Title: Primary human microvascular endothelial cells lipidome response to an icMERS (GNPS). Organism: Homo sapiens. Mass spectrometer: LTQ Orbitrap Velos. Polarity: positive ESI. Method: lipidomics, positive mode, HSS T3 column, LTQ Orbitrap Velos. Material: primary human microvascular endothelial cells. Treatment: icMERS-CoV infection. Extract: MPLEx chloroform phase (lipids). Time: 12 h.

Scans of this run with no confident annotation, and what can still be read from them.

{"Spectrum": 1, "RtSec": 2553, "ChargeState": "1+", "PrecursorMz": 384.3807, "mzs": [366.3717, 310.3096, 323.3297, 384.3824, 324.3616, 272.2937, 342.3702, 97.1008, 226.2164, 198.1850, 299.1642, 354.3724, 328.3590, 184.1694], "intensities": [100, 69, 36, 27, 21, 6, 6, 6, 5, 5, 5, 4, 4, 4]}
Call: Tentatively the lipid NAE 22:0 (C24H49NO2, [M+H]+).
Peak assignments: 384.3824: precursor; 366.3717: C24H48NO+ (loss of H2O); 354.3724: C23H48NO+ (loss of CH2O); 342.3702: C22H48NO+ (loss of C2H2O); 324.3616: C22H46N+ (loss of C2H4O2); 323.3297: C22H43O+ (loss of C2H7NO); 310.3096: C20H40NO+ (loss of C4H10O); 272.2937: C17H38NO+ (loss of C7H12O); 226.2164: C14H28NO+ (loss of C10H22O); 198.1850: C12H24NO+ (loss of C12H26O); 184.1694: C11H22NO+; 97.1008: C7H13+

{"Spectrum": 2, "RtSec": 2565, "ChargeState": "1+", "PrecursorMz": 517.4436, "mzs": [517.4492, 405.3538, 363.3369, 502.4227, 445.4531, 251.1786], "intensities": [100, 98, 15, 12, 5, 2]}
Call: Candidate ion formulas, none certain: C30H61O6+ (score 0.56, explains 71%). The first would be C30H60O6 as [M+H]+. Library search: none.

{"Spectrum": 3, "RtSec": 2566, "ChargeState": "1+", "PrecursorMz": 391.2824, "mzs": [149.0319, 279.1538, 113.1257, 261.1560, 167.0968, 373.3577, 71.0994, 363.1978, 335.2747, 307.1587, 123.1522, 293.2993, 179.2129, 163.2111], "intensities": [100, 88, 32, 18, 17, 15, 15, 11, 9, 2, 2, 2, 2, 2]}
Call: Best ion formula, uncertain: C24H39O4+. Much of the strong signal is not assigned to this ion.

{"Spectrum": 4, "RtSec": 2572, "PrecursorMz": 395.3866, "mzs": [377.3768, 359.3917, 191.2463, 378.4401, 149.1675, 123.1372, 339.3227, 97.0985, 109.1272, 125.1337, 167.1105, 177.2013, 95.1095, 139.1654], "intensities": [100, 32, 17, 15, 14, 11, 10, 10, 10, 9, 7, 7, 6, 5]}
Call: Tentatively the lipid FA 26:1 (C26H50O2, [M+H]+).
Peak assignments: 377.3768: C26H49O+ (loss of H2O); 339.3227: C22H43O2+ (loss of C4H8)

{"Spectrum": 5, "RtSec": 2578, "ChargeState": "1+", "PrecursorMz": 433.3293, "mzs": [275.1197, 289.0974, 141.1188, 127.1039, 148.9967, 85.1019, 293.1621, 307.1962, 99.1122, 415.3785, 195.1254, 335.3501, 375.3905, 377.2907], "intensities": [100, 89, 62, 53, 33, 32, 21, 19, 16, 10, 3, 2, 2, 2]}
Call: Best ion formula, uncertain: C27H45O4+. This scan alone may not settle the call. Much of the strong signal is not assigned to this ion.

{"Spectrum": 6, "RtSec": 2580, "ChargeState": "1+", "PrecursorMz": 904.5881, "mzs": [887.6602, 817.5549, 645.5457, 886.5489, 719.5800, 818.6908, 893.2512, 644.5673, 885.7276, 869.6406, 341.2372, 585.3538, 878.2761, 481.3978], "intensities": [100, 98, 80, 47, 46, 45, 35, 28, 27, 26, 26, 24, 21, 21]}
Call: Best ion formula, uncertain: C47H87NO13P+.

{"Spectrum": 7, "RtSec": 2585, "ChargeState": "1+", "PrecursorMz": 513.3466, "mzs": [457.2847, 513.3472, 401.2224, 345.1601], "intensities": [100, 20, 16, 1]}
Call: Best ion formula, uncertain: C32H50O3P+.
Candidates for C32H49O3P [M+H]+, with the chance of each: CC(C)COp1oc2c(C(C)(C)C)cc(C(C)(C)C)cc2c2cc(C(C)(C)C)cc(C(C)(C)C)c2o1 0.12; CCCCOp1oc2c(C(C)(C)C)cc(C(C)(C)C)cc2c2cc(C(C)(C)C)cc(C(C)(C)C)c2o1 (in silico) 0.08; CC(C)COp1oc2c(CC(C)C)cc(CC(C)C)cc2c2cc(CC(C)C)cc(CC(C)C)c2o1 0.04; not listed 0.76
Peak assignments: 513.3472: precursor; 457.2847: C28H42O3P+ (loss of C4H8); 401.2224: C24H34O3P+ (loss of C8H16)

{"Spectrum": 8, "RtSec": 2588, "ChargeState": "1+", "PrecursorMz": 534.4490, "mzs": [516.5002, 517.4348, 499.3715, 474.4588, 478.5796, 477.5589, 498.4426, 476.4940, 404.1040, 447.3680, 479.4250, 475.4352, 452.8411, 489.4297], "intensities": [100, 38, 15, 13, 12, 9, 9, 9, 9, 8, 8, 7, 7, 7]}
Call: Best ion formula, uncertain: C33H60NO4+. This scan alone may not settle the call. Much of the strong signal is not assigned to this ion.

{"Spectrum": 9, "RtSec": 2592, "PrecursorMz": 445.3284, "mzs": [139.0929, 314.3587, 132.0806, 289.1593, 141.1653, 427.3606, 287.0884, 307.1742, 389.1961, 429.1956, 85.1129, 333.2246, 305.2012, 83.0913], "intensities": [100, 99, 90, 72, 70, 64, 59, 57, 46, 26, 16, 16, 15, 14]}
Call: Small ions: 132.0806 C9H10N+. No confident formula. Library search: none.

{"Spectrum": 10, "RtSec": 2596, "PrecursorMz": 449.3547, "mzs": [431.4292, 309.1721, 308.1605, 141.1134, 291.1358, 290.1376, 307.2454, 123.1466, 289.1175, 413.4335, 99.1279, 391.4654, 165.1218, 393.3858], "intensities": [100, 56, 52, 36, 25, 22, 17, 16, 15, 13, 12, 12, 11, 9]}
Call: Small ions: 165.1218 C6H17N2O3+. No confident formula. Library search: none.

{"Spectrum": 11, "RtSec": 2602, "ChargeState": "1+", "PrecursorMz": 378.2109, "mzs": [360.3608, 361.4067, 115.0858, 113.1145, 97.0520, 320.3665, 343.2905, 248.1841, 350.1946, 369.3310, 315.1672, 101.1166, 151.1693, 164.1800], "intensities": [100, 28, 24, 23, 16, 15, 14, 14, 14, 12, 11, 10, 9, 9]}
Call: Small ions: 115.0858 C5H11N2O+. No confident formula. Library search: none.

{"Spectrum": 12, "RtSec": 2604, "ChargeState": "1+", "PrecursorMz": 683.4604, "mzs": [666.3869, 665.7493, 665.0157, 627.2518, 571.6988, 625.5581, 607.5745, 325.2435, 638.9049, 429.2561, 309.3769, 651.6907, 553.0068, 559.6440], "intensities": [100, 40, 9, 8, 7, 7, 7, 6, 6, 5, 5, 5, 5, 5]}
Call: Best ion formula, uncertain: C40H63N2O7+. Another ion of the same compound would help confirm this. Much of the strong signal is not assigned to this ion.

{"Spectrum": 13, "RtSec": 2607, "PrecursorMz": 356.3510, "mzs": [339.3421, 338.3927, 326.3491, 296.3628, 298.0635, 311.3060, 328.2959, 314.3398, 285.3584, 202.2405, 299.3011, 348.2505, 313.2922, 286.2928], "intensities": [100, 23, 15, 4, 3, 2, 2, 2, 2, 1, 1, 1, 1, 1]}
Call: Best ion formula, uncertain: C22H46NO2+.

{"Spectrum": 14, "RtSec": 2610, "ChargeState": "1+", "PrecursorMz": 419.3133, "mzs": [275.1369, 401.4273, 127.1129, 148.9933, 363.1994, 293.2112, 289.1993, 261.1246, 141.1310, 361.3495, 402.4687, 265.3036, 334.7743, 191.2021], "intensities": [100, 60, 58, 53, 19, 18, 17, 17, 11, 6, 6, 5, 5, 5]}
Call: The ion is C26H43O4+. This scan alone may not settle the call.

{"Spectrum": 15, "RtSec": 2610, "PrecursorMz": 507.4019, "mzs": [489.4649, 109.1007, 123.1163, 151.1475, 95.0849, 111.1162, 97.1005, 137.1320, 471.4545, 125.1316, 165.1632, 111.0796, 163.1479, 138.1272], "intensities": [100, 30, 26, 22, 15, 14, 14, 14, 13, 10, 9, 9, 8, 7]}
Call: Small ions: 165.1632 C12H21+, 163.1479 C12H19+, 151.1475 C11H19+, 138.1272 C9H16N+, 137.1320 C10H17+, 125.1316 C9H17+, 123.1163 C9H15+, 111.1162 C8H15+, 109.1007 C8H13+, 97.1005 C7H13+, 95.0849 C7H11+. No confident formula. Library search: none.

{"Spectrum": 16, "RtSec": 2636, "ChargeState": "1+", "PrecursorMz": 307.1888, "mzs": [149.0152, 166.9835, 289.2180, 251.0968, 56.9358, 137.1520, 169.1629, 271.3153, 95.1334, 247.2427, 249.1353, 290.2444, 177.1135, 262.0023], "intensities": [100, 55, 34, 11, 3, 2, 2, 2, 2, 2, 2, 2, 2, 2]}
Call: The ion is C18H27O4+. This scan alone may not settle the call. Much of the strong signal is not assigned to this ion.

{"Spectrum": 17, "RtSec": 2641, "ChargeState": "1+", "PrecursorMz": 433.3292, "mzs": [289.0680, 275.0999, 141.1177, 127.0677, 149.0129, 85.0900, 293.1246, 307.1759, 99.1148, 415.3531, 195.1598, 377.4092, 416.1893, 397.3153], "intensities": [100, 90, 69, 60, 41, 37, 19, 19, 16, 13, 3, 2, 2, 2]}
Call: Best ion formula, uncertain: C27H45O4+. This scan alone may not settle the call. Much of the strong signal is not assigned to this ion.

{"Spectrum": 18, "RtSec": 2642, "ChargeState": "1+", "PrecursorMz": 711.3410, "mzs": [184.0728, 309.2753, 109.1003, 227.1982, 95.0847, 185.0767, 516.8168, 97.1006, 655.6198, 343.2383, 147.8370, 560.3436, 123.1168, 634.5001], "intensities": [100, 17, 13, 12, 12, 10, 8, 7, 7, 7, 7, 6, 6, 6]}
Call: Small ions: 123.1168 C9H15+, 109.1003 C8H13+, 97.1006 C7H13+, 95.0847 C7H11+. No confident formula. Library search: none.

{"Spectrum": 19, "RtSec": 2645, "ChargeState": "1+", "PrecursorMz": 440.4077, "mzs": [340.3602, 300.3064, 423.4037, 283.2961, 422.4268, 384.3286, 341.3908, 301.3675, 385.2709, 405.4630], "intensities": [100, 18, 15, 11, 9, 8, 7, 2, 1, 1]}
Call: Best ion formula, uncertain: C27H54NO3+. This scan alone may not settle the call.

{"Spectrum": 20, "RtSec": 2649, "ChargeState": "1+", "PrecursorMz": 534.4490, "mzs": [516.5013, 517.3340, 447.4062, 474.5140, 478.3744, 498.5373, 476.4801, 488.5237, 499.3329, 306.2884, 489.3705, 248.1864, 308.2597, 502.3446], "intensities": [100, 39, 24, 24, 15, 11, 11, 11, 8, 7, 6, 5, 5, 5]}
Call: Best ion formula, uncertain: C33H60NO4+. This scan alone may not settle the call.

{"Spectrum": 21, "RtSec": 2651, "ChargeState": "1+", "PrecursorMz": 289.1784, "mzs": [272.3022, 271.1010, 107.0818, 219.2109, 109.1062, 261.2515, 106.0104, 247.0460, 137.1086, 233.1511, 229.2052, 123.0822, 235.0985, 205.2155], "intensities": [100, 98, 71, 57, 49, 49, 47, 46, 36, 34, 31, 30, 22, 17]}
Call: Best ion formula, uncertain: C18H25O3+. This scan alone may not settle the call. Much of the strong signal is not assigned to this ion.

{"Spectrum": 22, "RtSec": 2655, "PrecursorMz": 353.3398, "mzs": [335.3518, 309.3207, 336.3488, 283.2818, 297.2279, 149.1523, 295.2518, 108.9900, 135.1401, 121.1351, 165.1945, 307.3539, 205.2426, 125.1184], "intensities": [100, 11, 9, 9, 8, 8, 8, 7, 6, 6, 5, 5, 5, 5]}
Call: The ion is C23H45O2+. This scan alone may not settle the call.

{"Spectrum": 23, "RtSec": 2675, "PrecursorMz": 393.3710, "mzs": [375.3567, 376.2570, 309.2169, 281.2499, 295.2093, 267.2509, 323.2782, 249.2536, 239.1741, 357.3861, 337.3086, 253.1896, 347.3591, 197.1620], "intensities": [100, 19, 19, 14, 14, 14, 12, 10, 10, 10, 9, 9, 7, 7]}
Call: Best ion formula, uncertain: C26H49O2+.

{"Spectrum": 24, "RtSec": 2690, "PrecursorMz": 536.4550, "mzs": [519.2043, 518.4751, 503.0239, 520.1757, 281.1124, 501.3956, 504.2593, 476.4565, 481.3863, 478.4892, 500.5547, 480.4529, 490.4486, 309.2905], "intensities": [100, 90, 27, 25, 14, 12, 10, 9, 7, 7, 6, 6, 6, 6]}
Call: Likely siloxane background ion. This scan alone may not settle the call.

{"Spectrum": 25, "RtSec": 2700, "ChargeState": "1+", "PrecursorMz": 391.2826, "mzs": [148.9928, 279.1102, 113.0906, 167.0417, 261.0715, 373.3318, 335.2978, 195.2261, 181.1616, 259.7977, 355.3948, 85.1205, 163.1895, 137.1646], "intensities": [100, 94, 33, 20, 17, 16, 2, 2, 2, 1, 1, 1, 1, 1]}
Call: The ion is C24H39O4+. This scan alone may not settle the call. Much of the strong signal is not assigned to this ion.

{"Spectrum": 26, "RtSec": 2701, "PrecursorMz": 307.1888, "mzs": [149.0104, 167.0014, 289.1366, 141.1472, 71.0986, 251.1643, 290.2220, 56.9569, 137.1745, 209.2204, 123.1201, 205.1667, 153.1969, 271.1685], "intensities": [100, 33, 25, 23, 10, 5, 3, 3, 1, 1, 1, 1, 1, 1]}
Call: The ion is C18H27O4+. This scan alone may not settle the call. Much of the strong signal is not assigned to this ion.

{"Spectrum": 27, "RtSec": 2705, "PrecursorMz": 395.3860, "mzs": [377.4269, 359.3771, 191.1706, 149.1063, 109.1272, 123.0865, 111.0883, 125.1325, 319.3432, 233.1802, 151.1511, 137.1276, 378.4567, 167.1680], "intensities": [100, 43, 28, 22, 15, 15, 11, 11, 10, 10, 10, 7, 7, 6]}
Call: The ion is C26H51O2+. This scan alone may not settle the call. Much of the strong signal is not assigned to this ion.

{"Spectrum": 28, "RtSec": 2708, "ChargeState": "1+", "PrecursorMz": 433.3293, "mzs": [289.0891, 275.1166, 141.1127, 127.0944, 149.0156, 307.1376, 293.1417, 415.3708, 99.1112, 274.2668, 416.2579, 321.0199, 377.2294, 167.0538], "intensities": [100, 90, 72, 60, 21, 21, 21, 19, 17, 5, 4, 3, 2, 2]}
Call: The ion is C27H45O4+. This scan alone may not settle the call. Much of the strong signal is not assigned to this ion.

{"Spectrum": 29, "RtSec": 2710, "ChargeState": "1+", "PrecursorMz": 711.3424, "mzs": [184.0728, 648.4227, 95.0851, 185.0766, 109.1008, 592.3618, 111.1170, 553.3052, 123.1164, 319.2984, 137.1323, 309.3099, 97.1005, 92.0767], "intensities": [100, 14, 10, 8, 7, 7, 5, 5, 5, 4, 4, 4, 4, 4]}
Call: Small ions: 111.1170 C8H15+, 109.1008 C8H13+, 95.0851 C7H11+. No confident formula. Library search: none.
